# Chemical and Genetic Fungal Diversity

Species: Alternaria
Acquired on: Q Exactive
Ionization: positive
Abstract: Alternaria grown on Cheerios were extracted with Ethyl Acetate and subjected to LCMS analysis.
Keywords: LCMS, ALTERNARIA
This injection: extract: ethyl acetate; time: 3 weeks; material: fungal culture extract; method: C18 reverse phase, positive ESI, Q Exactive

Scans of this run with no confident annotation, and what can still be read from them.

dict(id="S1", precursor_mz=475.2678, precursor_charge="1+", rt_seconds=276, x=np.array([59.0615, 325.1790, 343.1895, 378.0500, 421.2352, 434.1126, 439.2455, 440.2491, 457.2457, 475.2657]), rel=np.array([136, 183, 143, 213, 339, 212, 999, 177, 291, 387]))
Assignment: Composition C27H39O7+; not identified further.

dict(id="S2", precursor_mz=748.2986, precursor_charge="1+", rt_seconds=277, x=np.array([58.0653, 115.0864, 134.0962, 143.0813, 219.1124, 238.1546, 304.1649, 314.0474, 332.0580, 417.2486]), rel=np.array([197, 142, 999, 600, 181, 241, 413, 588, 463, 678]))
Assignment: Low-mass fragments fit 143.0813 C6H11N2O2+, 134.0962 C9H12N+, 115.0864 C5H11N2O+, 58.0653 C3H8N+.

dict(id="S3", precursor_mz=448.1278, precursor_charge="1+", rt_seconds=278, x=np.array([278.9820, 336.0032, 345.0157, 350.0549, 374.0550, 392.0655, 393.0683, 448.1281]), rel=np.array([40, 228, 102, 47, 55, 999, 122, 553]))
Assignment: Likely metal adduct ion.

dict(id="S4", precursor_mz=433.0690, precursor_charge="1+", rt_seconds=278, x=np.array([284.0370, 314.0474, 358.0371, 359.0402, 369.0529, 376.0476, 387.0634, 415.0584, 416.0613, 433.0688]), rel=np.array([123, 168, 999, 133, 568, 672, 191, 874, 126, 669]), annotation=["C15H10NO3S+", "C16H12NO4S+", "C17H12NO6S+ loss of C2H5NO2", "", "C18H13N2O5S+ loss of CH2O2 + H2O", "C17H14NO7S+ loss of C2H3NO", "C18H15N2O6S+ loss of CH2O2", "C19H15N2O7S+ loss of H2O", "", "C19H17N2O8S+ precursor"])
Assignment: C19H17N2O8S+; most likely C19H16N2O8S as [M+H]+. No structure assigned. A better scan would help confirm this.

dict(id="S5", precursor_mz=455.2060, precursor_charge="1+", rt_seconds=278, x=np.array([93.0697, 95.0854, 133.1010, 137.0959, 161.0957, 173.0594, 174.0673, 189.0908, 410.1929, 455.2053]), rel=np.array([36, 36, 53, 67, 72, 37, 68, 41, 56, 999]), annotation=["C7H9+", "C7H11+", "C10H13+", "C9H13O+", "C11H13O+", "C11H9O2+", "C11H10O2+•", "C12H13O2+", "", "C26H31O7+ precursor"])
Assignment: C26H31O7+; most likely C26H30O7 as [M+H]+. No structure assigned. A better scan would help confirm this.

dict(id="S6", precursor_mz=451.2519, precursor_charge="1+", rt_seconds=279, x=np.array([177.0880, 207.0985, 253.1403, 275.0546, 283.1507, 301.1611, 329.1914, 349.0223, 377.2132, 395.0724]), rel=np.array([999, 891, 122, 209, 455, 114, 95, 90, 56, 49]), annotation=["C9H14NaO2+", "C10H16NaO3+", "C12H22NaO4+", "", "C13H24NaO5+", "C13H26NaO6+", "", "", "", ""])
Assignment: Best ion formula, uncertain: C20H36N4NaO6+. This ion alone may not settle the call.

dict(id="S7", precursor_mz=473.1000, precursor_charge="1+", rt_seconds=280, x=np.array([70.0651, 114.0548, 314.0475, 358.0372, 376.0477, 409.0843, 427.0948, 433.1170, 455.0900, 473.1003]), rel=np.array([339, 280, 999, 470, 771, 581, 584, 372, 383, 668]), annotation=["C4H8N+", "C5H8NO2+", "C16H12NO4S+", "C17H12NO6S+", "C17H14NO7S+ loss of C5H7NO", "C21H17N2O5S+ loss of CH2O2 + H2O", "C21H19N2O6S+ loss of CH2O2", "", "C22H19N2O7S+ loss of H2O", "C22H21N2O8S+ precursor"])
Assignment: C22H21N2O8S+; most likely C22H20N2O8S as [M+H]+. No structure assigned.

dict(id="S8", precursor_mz=743.3738, precursor_charge="1+", rt_seconds=281, x=np.array([163.0363, 243.1351, 383.1819, 384.1853]), rel=np.array([68, 164, 999, 121]), annotation=["C7H8NaO3+", "C14H20NaO2+", "C21H28NaO5+", ""])
Assignment: Best ion formula, uncertain: C42H56NaO10+. Likely class: Naphthopyrans.
